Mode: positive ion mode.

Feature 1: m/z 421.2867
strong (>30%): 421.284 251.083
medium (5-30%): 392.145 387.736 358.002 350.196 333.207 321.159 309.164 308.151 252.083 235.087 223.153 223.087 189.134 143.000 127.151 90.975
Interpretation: Ion C27H37N2O2+, likely [M+H]+ of C27H36N2O2; structure open. (p = 0.75). Elutes at 12.1 min.
Assigned peaks: 223.087 = C14H11N2O+; 235.087 = C15H11N2O+; 251.083 = C15H11N2O2+; 321.159 = C20H21N2O2+; 421.284 = precursor
Candidates for C27H36N2O2 [M+H]+, with the chance of each: 1-(2-ethylhexylamino)-4-(pentylamino)anthracene-9,10-dione, CCCCCNc1ccc(NCC(CC)CCCC)c2c1C(=O)c1ccccc1C2=O: 0.38; CCCCC(CC)CNc1ccc(NCCC(C)C)c2c1C(=O)c1ccccc1C2=O: 0.14; something else: 0.48

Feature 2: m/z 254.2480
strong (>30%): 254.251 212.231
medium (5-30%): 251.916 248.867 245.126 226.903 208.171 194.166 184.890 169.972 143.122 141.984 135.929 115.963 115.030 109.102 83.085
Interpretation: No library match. No confident formula. By mass alone: 109.102 C8H13+, 83.085 C6H11+. Elutes at 12.4 min.

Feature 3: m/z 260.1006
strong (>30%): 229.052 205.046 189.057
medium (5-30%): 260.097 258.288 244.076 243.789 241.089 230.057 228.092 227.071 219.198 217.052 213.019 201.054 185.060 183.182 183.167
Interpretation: Tentative composition C15H15O4+. What was isolated is the M+1 isotope of that ion. Elutes at 8.3 min.

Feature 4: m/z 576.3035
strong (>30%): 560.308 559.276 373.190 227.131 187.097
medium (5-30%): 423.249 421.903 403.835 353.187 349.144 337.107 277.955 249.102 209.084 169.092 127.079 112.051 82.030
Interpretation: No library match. No confident formula. Losses from the precursor: NH3 to 559.276. By mass alone: 82.030 C4H4NO+. Elutes at 6.7 min.

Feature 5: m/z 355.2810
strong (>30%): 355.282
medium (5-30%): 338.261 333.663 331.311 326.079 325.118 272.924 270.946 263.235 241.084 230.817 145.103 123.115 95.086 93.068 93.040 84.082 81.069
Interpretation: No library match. No confident formula. By mass alone: 95.086 C7H11+. Elutes at 8.9 min.

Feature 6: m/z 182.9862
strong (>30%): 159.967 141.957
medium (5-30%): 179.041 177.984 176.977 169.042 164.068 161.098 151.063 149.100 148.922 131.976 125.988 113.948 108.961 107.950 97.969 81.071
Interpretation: Reads as inorganic or metal-containing ion. (p = 0.80). Elutes at 3.1 min.

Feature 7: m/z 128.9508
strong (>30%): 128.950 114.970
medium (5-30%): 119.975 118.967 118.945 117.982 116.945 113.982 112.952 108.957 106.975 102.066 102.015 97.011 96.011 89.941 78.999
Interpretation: Tentative composition C2H3Cl2O2+. This scan alone may not settle the call. Much of the strong signal is not assigned to this ion. Elutes at 14.9 min.

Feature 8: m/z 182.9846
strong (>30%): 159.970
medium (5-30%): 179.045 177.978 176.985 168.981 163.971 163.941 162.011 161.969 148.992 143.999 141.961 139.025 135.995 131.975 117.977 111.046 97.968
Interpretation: Reads as inorganic or metal-containing ion. This scan alone may not settle the call. (p = 0.77). Elutes at 8.3 min.

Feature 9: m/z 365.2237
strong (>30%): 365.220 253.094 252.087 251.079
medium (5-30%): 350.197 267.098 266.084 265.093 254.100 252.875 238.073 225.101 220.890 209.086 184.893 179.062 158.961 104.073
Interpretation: Tentative composition C23H29N2O2+. Elutes at 10.3 min.

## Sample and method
Source: Citrus sinensis
MS platform: maXis 4G
Preparation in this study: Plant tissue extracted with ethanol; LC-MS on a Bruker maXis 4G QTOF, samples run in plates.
Sample metadata: hlb disease rating: 3; genotype: rootstock: Swingle; material: Budwood; health: Sick; strain: Valencia
Dataset: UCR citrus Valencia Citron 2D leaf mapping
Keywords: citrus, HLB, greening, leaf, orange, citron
